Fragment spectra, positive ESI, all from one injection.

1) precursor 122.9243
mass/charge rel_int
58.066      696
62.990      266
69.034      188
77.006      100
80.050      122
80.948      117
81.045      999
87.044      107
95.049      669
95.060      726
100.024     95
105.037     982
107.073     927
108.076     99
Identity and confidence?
Unknown. Eluted at 17 s.

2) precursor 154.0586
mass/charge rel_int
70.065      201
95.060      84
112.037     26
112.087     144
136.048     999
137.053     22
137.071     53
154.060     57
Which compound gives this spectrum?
Neutral losses: H2O to 136.048. C4H9N3NaO2+; most likely C4H9N3O2 as [M+Na]+. No structure assigned. Class: Carboxylic acids and derivatives. Estimated probability 0.78. Eluted at 18 s.
Ranked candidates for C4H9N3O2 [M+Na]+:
0.21 Creatine, CN(CC(=O)O)C(=N)N
0.11 2-carbamimidamidopropanoic acid, CC(NC(=N)N)C(=O)O
0.68 other

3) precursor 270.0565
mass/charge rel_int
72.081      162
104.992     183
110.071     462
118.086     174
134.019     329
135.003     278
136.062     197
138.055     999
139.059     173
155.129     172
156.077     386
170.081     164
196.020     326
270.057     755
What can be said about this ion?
By mass alone: 118.086 C5H12NO2+, 72.081 C4H10N+. Eluted at 19 s.

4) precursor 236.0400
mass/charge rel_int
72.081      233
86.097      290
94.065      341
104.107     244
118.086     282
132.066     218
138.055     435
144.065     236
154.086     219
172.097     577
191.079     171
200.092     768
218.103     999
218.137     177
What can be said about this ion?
By mass alone: 132.066 C5H10NO3+. Eluted at 20 s.

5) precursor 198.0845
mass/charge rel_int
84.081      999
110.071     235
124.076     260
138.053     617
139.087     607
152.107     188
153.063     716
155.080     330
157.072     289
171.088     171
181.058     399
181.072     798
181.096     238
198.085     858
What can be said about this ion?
Neutral losses: NH3 to 181.058, CH3NO to 153.063. C6H13N3NaO3+; most likely C6H13N3O3 as [M+Na]+. No structure assigned. Class: Carboxylic acids and derivatives. Estimated probability 0.86. Eluted at 20 s.
Ranked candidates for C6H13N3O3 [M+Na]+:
0.35 Citrulline, NC(=O)NCCCC(N)C(=O)O
0.65 other

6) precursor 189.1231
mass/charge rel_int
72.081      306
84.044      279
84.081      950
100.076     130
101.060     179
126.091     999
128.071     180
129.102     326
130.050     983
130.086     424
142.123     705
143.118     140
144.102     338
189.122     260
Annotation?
Neutral losses: CH3NO to 144.102, CH2O2 to 143.118, C3H9N to 130.050, C2H4O2 to 129.102. C8H17N2O3+; most likely C8H16N2O3 as [M+H]+. No structure assigned. Estimated probability 0.77. Eluted at 21 s.

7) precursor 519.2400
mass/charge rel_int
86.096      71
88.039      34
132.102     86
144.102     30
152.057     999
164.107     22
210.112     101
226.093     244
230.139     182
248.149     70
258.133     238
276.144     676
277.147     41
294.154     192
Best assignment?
By mass alone: 132.102 C6H14NO2+, 86.096 C5H12N+. Eluted at 23 s.

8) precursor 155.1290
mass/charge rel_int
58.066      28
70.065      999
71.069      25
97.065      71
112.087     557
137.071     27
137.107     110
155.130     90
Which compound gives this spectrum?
C7H15N4+; most likely C7H14N4 as [M+H]+. No structure assigned. Estimated probability 0.88. Eluted at 26 s.

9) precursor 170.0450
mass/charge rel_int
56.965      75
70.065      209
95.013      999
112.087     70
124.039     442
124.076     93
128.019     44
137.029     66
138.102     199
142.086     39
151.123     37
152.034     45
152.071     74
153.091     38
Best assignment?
Neutral losses: CH2O2 to 124.039, C2H5NO2 to 95.013. By mass alone: 124.039 C6H6NO2+, 95.013 C5H3O2+. Formula candidates: C7H8NO4+ 0.94. Top candidate: [M+H]+ of C7H7NO4. Eluted at 35 s.

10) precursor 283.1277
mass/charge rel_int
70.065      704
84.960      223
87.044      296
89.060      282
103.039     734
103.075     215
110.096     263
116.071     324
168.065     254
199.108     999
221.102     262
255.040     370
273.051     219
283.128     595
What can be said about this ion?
Ion formula probably C11H20N2NaO5+. This ion alone may not settle the call. Estimated probability 0.61. Eluted at 37 s.

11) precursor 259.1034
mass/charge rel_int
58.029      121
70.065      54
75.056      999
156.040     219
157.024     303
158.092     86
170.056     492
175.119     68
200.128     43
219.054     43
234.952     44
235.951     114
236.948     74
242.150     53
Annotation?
Ion formula probably C9H15N4O5+. Estimated probability 0.59. Eluted at 37 s.

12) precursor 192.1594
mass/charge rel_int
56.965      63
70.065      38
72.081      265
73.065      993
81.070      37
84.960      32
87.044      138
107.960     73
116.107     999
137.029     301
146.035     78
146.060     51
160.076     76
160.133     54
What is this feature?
C9H22NO3+; most likely C9H21NO3 as [M+H]+. No structure assigned. Estimated probability 0.82. Eluted at 37 s.

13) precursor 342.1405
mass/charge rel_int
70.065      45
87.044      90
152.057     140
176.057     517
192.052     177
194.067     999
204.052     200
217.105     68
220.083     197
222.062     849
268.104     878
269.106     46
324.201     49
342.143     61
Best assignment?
By mass alone: 87.044 C4H7O2+. Eluted at 39 s.

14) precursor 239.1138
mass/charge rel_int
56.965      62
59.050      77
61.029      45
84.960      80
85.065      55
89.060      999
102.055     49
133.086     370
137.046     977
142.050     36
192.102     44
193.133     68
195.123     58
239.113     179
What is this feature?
C10H15N4O3+; most likely C10H14N4O3 as [M+H]+. No structure assigned. Estimated probability 0.90. Eluted at 40 s.
Ranked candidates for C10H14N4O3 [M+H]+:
0.21 9-[4-hydroxy-3-(hydroxymethyl)butyl]-1H-purin-6-one, O=c1[nH]cnc2c1ncn2CCC(CO)CO
0.04 9-[(2R)-4-hydroxy-2-(hydroxymethyl)butyl]-1H-purin-6-one, O=c1[nH]cnc2c1ncn2CC(CO)CCO
0.75 other

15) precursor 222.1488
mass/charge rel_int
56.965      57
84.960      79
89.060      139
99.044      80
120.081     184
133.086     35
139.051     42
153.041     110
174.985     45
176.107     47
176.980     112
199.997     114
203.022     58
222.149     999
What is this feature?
Neutral losses: C2H6O to 176.107. The ion is C13H20NO2+. Eluted at 44 s.

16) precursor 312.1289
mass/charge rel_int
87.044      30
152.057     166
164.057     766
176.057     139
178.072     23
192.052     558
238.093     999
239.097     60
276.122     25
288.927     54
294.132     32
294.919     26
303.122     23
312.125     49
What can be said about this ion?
Ion formula probably C12H18N5O5+. Estimated probability 0.57. Eluted at 58 s.

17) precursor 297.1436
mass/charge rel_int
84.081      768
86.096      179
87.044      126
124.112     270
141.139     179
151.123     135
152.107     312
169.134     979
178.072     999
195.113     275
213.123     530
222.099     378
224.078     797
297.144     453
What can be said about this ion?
By mass alone: 169.134 C9H17N2O+, 152.107 C9H14NO+, 151.123 C9H15N2+, 141.139 C8H17N2+, 124.112 C8H14N+, 87.044 C4H7O2+, 86.096 C5H12N+, 84.081 C5H10N+. Possible markers: 86.096 (leucine or isoleucine immonium), 84.081 (lysine or pipecolate immonium). Eluted at 60 s.

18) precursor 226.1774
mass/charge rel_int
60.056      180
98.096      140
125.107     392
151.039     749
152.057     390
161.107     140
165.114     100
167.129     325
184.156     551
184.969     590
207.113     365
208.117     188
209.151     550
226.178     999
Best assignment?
Neutral losses: NH3 to 209.151. Ion formula probably C9H20N7+. This scan alone may not settle the call. Eluted at 61 s.

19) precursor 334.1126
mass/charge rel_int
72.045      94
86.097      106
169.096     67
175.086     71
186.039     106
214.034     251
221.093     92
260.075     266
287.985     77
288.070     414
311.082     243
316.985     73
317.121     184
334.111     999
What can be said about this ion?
Neutral losses: C2H6O to 288.070. By mass alone: 86.097 C5H12N+, 72.045 C3H6NO+. Possible markers: 86.097 (leucine or isoleucine immonium). Eluted at 62 s.

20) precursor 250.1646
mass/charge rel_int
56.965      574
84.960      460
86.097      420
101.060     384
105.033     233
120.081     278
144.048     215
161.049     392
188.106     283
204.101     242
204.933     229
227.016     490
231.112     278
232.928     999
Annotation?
Ion formula probably C11H24NO5+. This ion alone may not settle the call. Some main peaks are unassigned, so the spectrum may be mixed. Eluted at 63 s.

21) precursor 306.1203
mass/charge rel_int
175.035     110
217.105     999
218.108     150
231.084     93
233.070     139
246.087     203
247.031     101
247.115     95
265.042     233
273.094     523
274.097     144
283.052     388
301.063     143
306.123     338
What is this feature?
Unknown. Eluted at 63 s.

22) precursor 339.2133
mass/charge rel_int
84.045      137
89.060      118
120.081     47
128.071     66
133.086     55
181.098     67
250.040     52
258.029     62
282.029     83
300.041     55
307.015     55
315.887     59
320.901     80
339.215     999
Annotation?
By mass alone: 128.071 C6H10NO2+, 120.081 C8H10N+, 89.060 C4H9O2+, 84.045 C4H6NO+. Possible markers: 120.081 (phenylalanine immonium), 89.060 (polyethylene glycol unit), 84.045 (glutamate or glutamine fragment). Eluted at 70 s.

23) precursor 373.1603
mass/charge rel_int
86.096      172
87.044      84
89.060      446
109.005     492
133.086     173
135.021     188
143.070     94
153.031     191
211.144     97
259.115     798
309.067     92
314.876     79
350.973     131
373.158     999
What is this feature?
By mass alone: 143.070 C7H11O3+, 89.060 C4H9O2+, 87.044 C4H7O2+, 86.096 C5H12N+. Possible markers: 89.060 (polyethylene glycol unit), 86.096 (leucine or isoleucine immonium). Eluted at 71 s.

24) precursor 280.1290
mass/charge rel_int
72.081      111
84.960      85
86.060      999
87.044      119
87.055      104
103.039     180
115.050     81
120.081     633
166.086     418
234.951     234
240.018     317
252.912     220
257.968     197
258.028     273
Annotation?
Ion formula probably C13H18N3O4+. Estimated probability 0.59. Eluted at 73 s.

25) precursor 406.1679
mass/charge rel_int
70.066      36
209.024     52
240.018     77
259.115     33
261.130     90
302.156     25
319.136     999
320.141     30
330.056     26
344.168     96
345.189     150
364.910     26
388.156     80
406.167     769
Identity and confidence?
Formula candidates: C21H28NO5S+ 0.43. Eluted at 74 s.

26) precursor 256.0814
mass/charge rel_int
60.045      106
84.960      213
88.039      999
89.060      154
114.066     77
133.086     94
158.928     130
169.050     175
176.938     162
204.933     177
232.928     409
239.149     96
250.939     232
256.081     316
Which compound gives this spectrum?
C11H14NO6+; most likely C11H13NO6 as [M+H]+. No structure assigned. Estimated probability 0.71. Eluted at 74 s.

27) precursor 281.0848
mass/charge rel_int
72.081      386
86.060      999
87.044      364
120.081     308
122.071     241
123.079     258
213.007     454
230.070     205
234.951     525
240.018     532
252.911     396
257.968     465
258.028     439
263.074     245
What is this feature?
Neutral losses: H2O to 263.074. By mass alone: 122.071 C6H8N3+, 87.044 C4H7O2+, 86.060 C4H8NO+, 72.081 C4H10N+. Eluted at 75 s.

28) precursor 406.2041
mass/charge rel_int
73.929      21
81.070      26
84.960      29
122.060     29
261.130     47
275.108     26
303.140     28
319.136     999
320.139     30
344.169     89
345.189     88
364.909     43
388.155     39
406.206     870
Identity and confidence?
Formula candidates: C22H32NO4S+ 0.42; C16H33NNaO9+ 0.28. Eluted at 76 s.

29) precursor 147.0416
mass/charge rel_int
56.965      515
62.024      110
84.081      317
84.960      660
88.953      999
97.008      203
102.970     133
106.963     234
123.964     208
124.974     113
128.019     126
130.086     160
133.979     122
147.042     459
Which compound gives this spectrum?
No annotation. Eluted at 76 s.

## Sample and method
Organism or sample type: Homo sapiens
Acquired on: Q Exactive
Study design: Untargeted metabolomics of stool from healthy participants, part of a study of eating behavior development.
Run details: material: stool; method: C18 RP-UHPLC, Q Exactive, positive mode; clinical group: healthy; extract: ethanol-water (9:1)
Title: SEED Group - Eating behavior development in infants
